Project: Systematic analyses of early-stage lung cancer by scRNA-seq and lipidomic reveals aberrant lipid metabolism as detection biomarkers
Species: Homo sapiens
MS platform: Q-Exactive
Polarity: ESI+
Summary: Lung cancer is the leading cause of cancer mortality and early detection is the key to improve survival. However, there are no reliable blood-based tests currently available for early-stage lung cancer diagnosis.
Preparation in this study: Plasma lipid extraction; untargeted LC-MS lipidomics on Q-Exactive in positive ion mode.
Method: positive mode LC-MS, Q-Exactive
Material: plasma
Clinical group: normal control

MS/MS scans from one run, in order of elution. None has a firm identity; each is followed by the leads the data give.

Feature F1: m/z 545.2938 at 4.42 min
119.086:100[C9H11+] 104.108:48[C5H14NO+] 133.102:28[C10H13+] 184.074:18 133.066:12[C9H9O+] 86.097:11[C5H12N+] 258.111:10[C10H16N3O5+] 125.000:10[C4HN2O3+] 91.055:10[C7H7+] 514.309:9 91.930:7 147.081:6[C10H11O+] 120.090:4 81.070:2
Assignment: Best ion formula, uncertain: C23H41N6O9+. The call may need more than this one scan. (p = 0.71)

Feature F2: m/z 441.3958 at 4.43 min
99.045:100[C5H7O2+] 263.237:64 59.061:62 71.086:55[C5H11+] 129.055:51[C6H9O3+] 111.045:48[C6H7O2+] 57.071:46[C4H9+] 101.060:43[C5H9O2+] 95.086:38[C7H11+] 81.071:38[C6H9+] 245.226:36 147.066:28[C6H11O4+] 89.061:26 85.102:24[C6H13+]
Assignment: Ion C27H53O4+, likely [M+H]+ of C27H52O4; structure open. Class: Fatty Acyls. (p = 0.87)

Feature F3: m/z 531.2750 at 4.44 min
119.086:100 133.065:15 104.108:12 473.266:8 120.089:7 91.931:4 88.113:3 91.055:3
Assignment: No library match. No confident formula. Small ions: 119.086 C9H11+, 104.108 C5H14NO+.

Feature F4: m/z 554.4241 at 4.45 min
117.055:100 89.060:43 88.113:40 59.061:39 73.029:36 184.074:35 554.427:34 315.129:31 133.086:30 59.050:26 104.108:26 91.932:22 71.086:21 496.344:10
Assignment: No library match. No confident formula. Small ions: 117.055 C5H9O3+, 104.108 C5H14NO+, 89.060 C4H9O2+, 88.113 C5H14N+, 73.029 C3H5O2+, 71.086 C5H11+, 59.061 C2H7N2+, 59.050 C3H7O+. Commonly read as 104.108 (choline), 89.060 (polyethylene glycol unit), though other structures fit.

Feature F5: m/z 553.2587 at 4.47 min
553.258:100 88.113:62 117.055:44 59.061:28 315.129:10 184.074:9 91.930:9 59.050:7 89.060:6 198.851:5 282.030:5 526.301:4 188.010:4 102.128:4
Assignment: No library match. No confident formula. Small ions: 117.055 C5H9O3+, 102.128 C6H16N+, 89.060 C4H9O2+, 88.113 C5H14N+, 59.061 C2H7N2+, 59.050 C3H7O+.

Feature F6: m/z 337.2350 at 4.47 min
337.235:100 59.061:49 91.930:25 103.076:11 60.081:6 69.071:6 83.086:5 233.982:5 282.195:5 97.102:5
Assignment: Ion formula C18H34NaO4+; adduct and structure open. This ion alone may not settle the call.

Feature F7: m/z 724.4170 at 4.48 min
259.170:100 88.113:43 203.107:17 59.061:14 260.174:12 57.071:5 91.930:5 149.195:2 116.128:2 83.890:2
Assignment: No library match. No confident formula. Small ions: 88.113 C5H14N+, 59.061 C2H7N2+, 57.071 C4H9+.

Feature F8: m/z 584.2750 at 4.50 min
103.040:100[C4H7O3+] 315.129:37[C17H25Cl2O+] 88.113:21 59.061:17 89.060:13 584.279:13[C27H48Cl2NO8+ precursor] 73.029:10[C3H5O2+] 91.929:8 133.086:7 316.133:7 102.129:3 235.117:3 59.050:3 71.086:3
Assignment: Best ion formula, uncertain: C27H48Cl2NO8+. (p = 0.65)

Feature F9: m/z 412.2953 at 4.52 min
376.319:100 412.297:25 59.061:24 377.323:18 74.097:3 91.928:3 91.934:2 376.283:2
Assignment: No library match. No confident formula. Mass differences fit HCl to 376.319. Small ions: 59.061 C2H7N2+.

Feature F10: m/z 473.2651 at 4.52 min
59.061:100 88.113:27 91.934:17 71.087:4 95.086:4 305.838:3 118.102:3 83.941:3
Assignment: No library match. Formula candidates: C26H37N2O6+ (67% of fragment height). Small ions: 88.113 C5H14N+, 59.061 C2H7N2+.

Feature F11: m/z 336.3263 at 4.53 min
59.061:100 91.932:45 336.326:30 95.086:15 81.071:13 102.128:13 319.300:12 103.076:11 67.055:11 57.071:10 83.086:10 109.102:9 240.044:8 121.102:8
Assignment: Ion formula C22H42NO+; adduct and structure open. A better scan would help confirm this. Some main peaks are unassigned, so the spectrum may be mixed.

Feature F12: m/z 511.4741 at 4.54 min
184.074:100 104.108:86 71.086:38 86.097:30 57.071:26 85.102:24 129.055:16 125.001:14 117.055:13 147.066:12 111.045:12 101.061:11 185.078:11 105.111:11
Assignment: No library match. No confident formula. Small ions: 117.055 C5H9O3+, 104.108 C5H14NO+, 86.097 C5H12N+, 85.102 C6H13+, 71.086 C5H11+, 57.071 C4H9+. Commonly read as 104.108 (choline), though other structures fit.

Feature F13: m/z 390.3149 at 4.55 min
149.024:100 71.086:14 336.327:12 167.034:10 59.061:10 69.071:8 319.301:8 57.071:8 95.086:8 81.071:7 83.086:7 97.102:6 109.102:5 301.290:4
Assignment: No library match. No confident formula. Small ions: 109.102 C8H13+, 97.102 C7H13+, 95.086 C7H11+, 83.086 C6H11+, 81.071 C6H9+, 71.086 C5H11+, 69.071 C5H9+, 59.061 C2H7N2+, 57.071 C4H9+.

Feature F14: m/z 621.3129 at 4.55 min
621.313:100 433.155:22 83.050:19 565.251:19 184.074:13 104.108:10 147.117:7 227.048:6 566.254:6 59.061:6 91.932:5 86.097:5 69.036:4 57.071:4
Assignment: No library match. No confident formula. Mass differences fit C4H8 to 565.251. Small ions: 104.108 C5H14NO+, 86.097 C5H12N+, 59.061 C2H7N2+, 57.071 C4H9+. Commonly read as 104.108 (choline), though other structures fit.

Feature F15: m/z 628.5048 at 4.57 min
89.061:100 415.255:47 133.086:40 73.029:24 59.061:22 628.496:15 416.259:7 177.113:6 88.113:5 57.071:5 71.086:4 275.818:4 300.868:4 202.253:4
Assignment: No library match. No confident formula. Small ions: 89.061 C4H9O2+, 73.029 C3H5O2+, 59.061 C2H7N2+. Commonly read as 89.061 (polyethylene glycol unit), though other structures fit.

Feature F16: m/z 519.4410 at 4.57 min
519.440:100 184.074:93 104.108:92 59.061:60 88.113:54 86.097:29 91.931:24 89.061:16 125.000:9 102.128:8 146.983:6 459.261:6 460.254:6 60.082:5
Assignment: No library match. No confident formula. Small ions: 104.108 C5H14NO+, 102.128 C6H16N+, 89.061 C4H9O2+, 88.113 C5H14N+, 86.097 C5H12N+, 60.082 C3H10N+, 59.061 C2H7N2+. Commonly read as 104.108 (choline), 89.061 (polyethylene glycol unit), though other structures fit.

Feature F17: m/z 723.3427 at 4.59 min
723.341:100[C35H58NaO10P2+ precursor] 189.032:24 102.128:23 88.113:12 423.192:7 245.094:6 323.139:6 83.050:5[C5H7O+] 59.061:4 401.209:3 241.064:2 393.182:2 91.928:2 517.173:2[C21H36NaO9P2+]
Assignment: Ion C35H58NaO10P2+, likely [M+Na]+ of C35H58O10P2; structure open. This ion alone may not settle the call. (p = 0.70)

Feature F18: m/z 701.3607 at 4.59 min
189.032:100[C7H10O4P+] 401.210:75[C20H34O6P+] 245.094:45[C11H18O4P+] 241.063:39[C11H14O4P+] 701.359:37[C35H59O10P2+ precursor] 83.050:30[C5H7O+] 402.213:11 71.050:8[C4H7O+] 57.071:7[C4H9+] 101.060:5[C5H9O2+] 190.035:5 246.097:3 371.200:3 129.070:3
Assignment: Best ion formula, uncertain: C35H59O10P2+. (p = 0.58).
Candidates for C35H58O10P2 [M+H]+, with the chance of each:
  COP(=O)(OCC(CO)(CO)COP(=O)(OC)Oc1ccc(C(C)(C)C)cc1C(C)(C)C)Oc1ccc(C(C)(C)C)cc1C(C)(C)C (in silico) (0.14)
  none of these (0.86)

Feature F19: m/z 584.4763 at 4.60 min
89.061:100[C4H9O2+] 371.228:54[C16H35O9+] 103.040:47[C4H7O3+] 59.061:40 133.086:38[C6H13O3+] 88.113:32 315.129:19 73.029:14[C3H5O2+] 584.470:14 91.930:12 177.113:7[C8H17O4+] 102.128:5 71.086:5[C5H11+] 87.045:4[C4H7O2+]
Assignment: Ion formula C30H66NO9+; adduct and structure open. Class: Organooxygen compounds. A better scan would help confirm this. (p = 0.94)

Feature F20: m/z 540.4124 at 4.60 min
103.040:100[C4H7O3+] 59.061:65 315.129:27 89.060:26[C4H9O2+] 133.086:14[C6H13O3+] 73.029:10[C3H5O2+] 341.182:8[C14H29O9+] 540.411:8[C27H58NO9+ precursor] 71.086:7[C5H11+] 88.113:7 316.133:6 91.930:5 327.202:3 104.108:3
Assignment: Best ion formula, uncertain: C27H58NO9+. The call may need more than this one scan. (p = 0.52).
Candidates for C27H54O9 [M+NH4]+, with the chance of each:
  CCCCCCCCCCCC(=O)OCCOCCOCCOCCOCCOCCOCCOC (0.17)
  none of these (0.83)

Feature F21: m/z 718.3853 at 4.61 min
189.032:100[C7H10O4P+] 401.210:74[C20H34O6P+] 701.360:63[C35H59O10P2+] 245.094:50[C11H18O4P+] 241.063:36[C11H14O4P+] 83.050:30[C5H7O+] 702.363:17 402.213:9 71.050:7[C4H7O+] 57.071:7[C4H9+] 101.060:6[C5H9O2+] 190.035:4 301.157:3 77.930:3
Assignment: Ion C35H62NO10P2+, likely [M+NH4]+ of C35H58O10P2; structure open. (p = 0.75).
Candidates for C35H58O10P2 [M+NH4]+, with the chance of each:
  COP(=O)(OCC(CO)(CO)COP(=O)(OC)Oc1ccc(C(C)(C)C)cc1C(C)(C)C)Oc1ccc(C(C)(C)C)cc1C(C)(C)C (in silico) (0.13)
  none of these (0.87)

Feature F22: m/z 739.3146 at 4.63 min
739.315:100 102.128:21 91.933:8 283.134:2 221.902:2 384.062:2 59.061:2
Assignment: Best ion formula, uncertain: C35H58KO10P2+. This ion alone may not settle the call.

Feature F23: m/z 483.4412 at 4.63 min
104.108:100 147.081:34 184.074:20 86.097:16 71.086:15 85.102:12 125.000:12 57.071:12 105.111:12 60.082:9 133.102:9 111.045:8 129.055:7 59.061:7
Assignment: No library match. No confident formula. Small ions: 133.102 C10H13+, 104.108 C5H14NO+, 86.097 C5H12N+, 85.102 C6H13+, 71.086 C5H11+, 60.082 C3H10N+, 59.061 C2H7N2+, 57.071 C4H9+. Commonly read as 104.108 (choline), though other structures fit.

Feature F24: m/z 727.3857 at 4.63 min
59.061:100[C2H7N2+] 88.113:8[C5H14N+] 91.934:5 91.928:5 189.032:3 678.128:2 414.384:2 175.210:2
Assignment: Best ion formula, uncertain: C36H61N2O9P2+. This ion alone may not settle the call. (p = 0.52)

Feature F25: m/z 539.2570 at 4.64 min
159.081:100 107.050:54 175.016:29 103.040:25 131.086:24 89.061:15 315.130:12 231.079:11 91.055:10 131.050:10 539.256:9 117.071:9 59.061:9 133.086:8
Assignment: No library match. Formula candidates: C21H39N4O12+ (97% of fragment height). Small ions: 117.071 C9H9+, 103.040 C4H7O3+, 91.055 C7H7+, 89.061 C4H9O2+, 59.061 C2H7N2+. Commonly read as 89.061 (polyethylene glycol unit), though other structures fit.

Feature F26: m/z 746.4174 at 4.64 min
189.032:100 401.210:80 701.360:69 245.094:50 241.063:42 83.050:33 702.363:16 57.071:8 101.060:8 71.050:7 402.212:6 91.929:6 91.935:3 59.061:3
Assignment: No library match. No confident formula. Mass differences fit C2H7N to 701.360. Small ions: 57.071 C4H9+.

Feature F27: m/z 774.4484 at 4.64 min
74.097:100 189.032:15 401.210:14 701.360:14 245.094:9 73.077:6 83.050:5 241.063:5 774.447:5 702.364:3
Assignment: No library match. No confident formula. Small ions: 74.097 C4H12N+, 73.077 C3H9N2+.

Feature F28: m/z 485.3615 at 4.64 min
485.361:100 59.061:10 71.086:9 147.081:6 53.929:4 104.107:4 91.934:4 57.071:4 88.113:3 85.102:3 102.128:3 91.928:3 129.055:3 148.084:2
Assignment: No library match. No confident formula. Small ions: 104.107 C5H14NO+, 102.128 C6H16N+, 88.113 C5H14N+, 85.102 C6H13+, 71.086 C5H11+, 59.061 C2H7N2+, 57.071 C4H9+. Commonly read as 104.107 (choline), though other structures fit.

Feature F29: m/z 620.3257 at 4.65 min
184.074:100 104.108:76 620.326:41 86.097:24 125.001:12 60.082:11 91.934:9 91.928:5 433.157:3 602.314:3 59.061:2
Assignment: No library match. No confident formula. Small ions: 104.108 C5H14NO+, 86.097 C5H12N+, 60.082 C3H10N+. Commonly read as 104.108 (choline), though other structures fit.
